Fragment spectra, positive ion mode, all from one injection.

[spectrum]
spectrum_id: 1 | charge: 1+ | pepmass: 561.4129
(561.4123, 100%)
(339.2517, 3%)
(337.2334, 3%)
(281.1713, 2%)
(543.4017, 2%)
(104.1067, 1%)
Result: Best ion formula, uncertain: C32H58NaO6+. This scan alone may not settle the call. tR 16.5 min. Collision energy 32.

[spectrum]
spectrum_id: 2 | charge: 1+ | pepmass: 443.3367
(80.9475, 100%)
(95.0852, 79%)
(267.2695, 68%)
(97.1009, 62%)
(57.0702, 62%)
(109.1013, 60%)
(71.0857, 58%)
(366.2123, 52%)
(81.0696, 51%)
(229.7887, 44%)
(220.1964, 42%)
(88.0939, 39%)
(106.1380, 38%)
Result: Best ion formula, uncertain: C25H47O6+. The spectrum may be mixed. tR 16.4 min. Collision energy 32.

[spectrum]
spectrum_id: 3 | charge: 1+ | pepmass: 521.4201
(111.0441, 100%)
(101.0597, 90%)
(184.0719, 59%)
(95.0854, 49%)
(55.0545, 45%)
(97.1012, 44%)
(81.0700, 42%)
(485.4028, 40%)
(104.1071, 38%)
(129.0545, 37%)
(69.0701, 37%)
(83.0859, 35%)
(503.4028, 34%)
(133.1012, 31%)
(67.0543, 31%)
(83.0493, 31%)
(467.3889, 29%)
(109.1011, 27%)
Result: Neutral losses: 3 H2O to 467.3889. Small ions: 133.1012 C10H13+, 129.0545 C6H9O3+, 111.0441 C6H7O2+, 109.1011 C8H13+, 104.1071 C5H14NO+, 101.0597 C5H9O2+, 97.1012 C7H13+, 95.0854 C7H11+, 83.0859 C6H11+, 83.0493 C5H7O+, 81.0700 C6H9+, 69.0701 C5H9+, 67.0543 C5H7+, 55.0545 C4H7+. Commonly read as 104.1071 (choline), though other structures fit. Formula: undetermined. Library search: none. tR 16.5 min. Collision energy 32.

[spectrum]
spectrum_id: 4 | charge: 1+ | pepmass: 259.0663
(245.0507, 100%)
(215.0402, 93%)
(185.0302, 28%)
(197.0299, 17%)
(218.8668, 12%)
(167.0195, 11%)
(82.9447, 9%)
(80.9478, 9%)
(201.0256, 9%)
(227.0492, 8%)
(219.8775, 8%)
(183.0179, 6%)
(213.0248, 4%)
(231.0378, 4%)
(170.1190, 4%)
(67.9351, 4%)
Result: Ranked ion formulas (unconfirmed): C8H19O5S2+, score 0.10. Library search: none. tR 16.4 min. Collision energy 32.

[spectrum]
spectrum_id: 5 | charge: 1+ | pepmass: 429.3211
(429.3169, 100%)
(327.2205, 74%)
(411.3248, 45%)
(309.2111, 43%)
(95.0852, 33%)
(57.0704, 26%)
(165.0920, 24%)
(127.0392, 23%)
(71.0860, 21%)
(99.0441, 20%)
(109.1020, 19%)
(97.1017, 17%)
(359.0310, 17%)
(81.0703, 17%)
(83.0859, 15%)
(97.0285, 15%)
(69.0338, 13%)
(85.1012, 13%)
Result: Small ions: 127.0392 C6H7O3+, 99.0441 C5H7O2+, 97.1017 C7H13+, 97.0285 C5H5O2+, 95.0852 C7H11+, 85.1012 C6H13+, 83.0859 C6H11+, 81.0703 C6H9+, 71.0860 C5H11+, 69.0338 C4H5O+, 57.0704 C4H9+. Formula: undetermined. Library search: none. The spectrum may be mixed. tR 16.5 min. Collision energy 32.

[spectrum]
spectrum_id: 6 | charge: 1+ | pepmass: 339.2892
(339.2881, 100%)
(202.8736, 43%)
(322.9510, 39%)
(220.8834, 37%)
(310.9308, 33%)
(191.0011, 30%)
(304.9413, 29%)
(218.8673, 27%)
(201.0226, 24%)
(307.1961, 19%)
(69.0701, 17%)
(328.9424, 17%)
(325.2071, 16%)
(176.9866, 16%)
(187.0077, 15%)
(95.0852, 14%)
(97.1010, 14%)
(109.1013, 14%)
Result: Best ion formula, uncertain: C21H39O3+. Some main peaks are unassigned, so the spectrum may be mixed. The spectrum may be mixed. tR 16.4 min. Collision energy 32.

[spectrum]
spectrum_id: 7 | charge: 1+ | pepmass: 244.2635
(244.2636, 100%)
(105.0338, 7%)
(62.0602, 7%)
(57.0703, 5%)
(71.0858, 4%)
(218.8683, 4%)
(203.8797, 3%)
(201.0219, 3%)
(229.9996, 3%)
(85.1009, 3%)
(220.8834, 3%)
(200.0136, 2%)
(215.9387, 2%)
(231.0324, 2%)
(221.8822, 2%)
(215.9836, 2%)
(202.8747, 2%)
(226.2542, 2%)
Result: C15H34NO+; most likely C15H33NO as [M+H]+. No structure assigned. tR 16.5 min. Collision energy 32.

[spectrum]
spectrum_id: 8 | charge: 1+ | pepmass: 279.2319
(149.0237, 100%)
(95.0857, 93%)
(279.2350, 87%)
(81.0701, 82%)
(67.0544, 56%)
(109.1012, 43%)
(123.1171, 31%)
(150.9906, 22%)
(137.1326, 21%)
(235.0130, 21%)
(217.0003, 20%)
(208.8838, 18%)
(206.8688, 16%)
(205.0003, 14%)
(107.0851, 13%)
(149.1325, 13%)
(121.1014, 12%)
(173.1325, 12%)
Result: Small ions: 149.1325 C11H17+, 137.1326 C10H17+, 123.1171 C9H15+, 121.1014 C9H13+, 109.1012 C8H13+, 107.0851 C8H11+, 95.0857 C7H11+, 81.0701 C6H9+, 67.0544 C5H7+. Formula: undetermined. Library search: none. tR 16.5 min. Collision energy 32.

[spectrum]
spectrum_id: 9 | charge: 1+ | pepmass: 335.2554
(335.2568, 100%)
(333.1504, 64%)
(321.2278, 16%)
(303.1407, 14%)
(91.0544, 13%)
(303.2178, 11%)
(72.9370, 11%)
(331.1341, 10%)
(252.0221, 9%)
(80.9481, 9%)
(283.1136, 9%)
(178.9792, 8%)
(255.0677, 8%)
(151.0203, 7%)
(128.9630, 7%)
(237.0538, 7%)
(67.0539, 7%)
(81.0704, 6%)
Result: Best ion formula, uncertain: C19H36NaO3+. This ion alone may not settle the call. The spectrum may be mixed. tR 16.4 min. Collision energy 32.

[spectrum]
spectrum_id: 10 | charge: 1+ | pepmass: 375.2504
(375.2498, 100%) <C21H36NaO4+ (precursor)>
(113.0211, 7%) <C3H6NaO3+>
(303.2297, 7%) <C18H32NaO2+ (loss of C3H4O2)>
(329.1785, 1%)
(311.1702, 1%)
Result: A weak lead: FA 18:2 ester of lactic acid, C21H36O4, [M+Na]+. (p = 0.61). tR 16.5 min. Collision energy 32.

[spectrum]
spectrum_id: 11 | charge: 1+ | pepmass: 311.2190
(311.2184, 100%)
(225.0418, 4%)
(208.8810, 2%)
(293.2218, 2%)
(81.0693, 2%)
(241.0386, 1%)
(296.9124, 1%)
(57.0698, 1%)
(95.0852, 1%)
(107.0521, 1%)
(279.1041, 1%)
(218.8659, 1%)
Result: Likely siloxane background ion. This scan alone may not settle the call. (p = 0.93). tR 16.5 min. Collision energy 32.

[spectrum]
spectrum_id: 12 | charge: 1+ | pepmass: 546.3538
(104.1070, 100%) <C5H14NO+>
(487.2800, 62%) <C23H45NaO7P+ (loss of C3H9N)>
(146.9817, 19%) <C2H5NaO4P+>
(86.0967, 14%) <C5H12N+>
(184.0739, 10%)
(341.3040, 9%)
(80.9477, 5%)
(528.4101, 4%)
(95.0860, 3%)
Result: C26H54NNaO7P+; most likely C26H54NO7P as [M+Na]+. No structure assigned. Class: Glycerophospholipids. (p = 0.96). tR 16.4 min. Collision energy 32.

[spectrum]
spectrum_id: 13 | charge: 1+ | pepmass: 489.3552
(489.3552, 100%) <C28H50NaO5+ (precursor)>
(446.2726, 30%)
(209.1146, 19%) <C10H18NaO3+>
(239.1613, 10%) <C12H24NaO3+>
(176.9929, 9%)
(265.1768, 9%) <C14H26NaO3+>
(321.2396, 6%) <C18H34NaO3+ (loss of C10H16O2)>
(247.1690, 4%) <C16H23O2+>
(445.2560, 4%)
(303.2318, 3%) <C20H31O2+ (loss of C8H19NaO3)>
(273.1848, 2%)
(237.1481, 2%) <C14H21O3+>
(428.2628, 2%)
(145.9981, 2%)
(245.1532, 2%) <C16H21O2+>
(191.1043, 2%) <C10H16NaO2+>
(120.9669, 1%)
(293.2115, 1%) <C18H29O3+ (loss of C10H21NaO2)>
Result: Best ion formula, uncertain: C28H50NaO5+. This scan alone may not settle the call. (p = 0.72). tR 16.5 min. Collision energy 32.

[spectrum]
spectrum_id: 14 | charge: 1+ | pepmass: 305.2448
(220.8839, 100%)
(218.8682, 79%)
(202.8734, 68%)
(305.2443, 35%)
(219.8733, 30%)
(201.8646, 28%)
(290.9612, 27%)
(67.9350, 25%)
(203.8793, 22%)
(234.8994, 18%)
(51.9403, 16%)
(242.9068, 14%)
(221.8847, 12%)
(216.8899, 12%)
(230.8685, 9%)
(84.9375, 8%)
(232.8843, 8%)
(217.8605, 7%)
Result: The ion is C18H34NaO2+. This ion alone may not settle the call. Some main peaks are unassigned, so the spectrum may be mixed. The spectrum may be mixed. tR 16.5 min. Collision energy 32.

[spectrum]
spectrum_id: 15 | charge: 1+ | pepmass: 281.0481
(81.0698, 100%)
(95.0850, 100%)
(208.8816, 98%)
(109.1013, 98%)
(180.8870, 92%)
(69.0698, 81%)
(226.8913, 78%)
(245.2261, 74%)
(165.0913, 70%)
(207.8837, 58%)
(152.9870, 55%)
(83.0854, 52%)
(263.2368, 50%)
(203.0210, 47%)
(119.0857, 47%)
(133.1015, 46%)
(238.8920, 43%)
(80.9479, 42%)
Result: Likely inorganic or metal-containing ion. This scan alone may not settle the call. (p = 0.78) The spectrum may be mixed. tR 16.4 min. Collision energy 32.

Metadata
Organism: Homo sapiens
Instrument: Thermo Q Exactive HF-X Orbitrap
Material: NIST SRM 1950 blood plasma
Run type: standard
Run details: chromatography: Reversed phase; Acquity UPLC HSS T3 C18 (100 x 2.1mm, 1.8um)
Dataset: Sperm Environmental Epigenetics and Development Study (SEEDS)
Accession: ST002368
